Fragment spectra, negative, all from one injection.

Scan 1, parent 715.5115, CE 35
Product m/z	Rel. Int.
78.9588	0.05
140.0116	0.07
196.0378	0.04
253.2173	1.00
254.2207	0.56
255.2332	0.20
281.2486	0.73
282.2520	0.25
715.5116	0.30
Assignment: [M-H]- of PE 34:2, C39H74NO8P. What was isolated is the M+1 isotope of that ion. Confidence 0.91. Retention 11.1 min.

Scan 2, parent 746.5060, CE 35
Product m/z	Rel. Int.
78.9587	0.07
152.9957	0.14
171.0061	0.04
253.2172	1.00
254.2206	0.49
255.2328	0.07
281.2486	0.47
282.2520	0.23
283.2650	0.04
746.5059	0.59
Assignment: Ion formula probably C40H74O10P-. Retention 11.1 min.

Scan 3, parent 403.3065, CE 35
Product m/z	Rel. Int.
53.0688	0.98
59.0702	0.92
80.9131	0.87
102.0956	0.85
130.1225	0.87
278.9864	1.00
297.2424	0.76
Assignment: Ion formula probably C22H43O6-. Much of the strong signal is not assigned to this ion. Retention 11.1 min.

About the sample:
Organism: Vibrio cholerae
Instrument: Thermo Fusion Orbitrap
Method: rp neg
Material: bacterial cells
Strain: N16961 background
Sample metadata: factor: mutanat; sample source: Bacterial origin
Dataset: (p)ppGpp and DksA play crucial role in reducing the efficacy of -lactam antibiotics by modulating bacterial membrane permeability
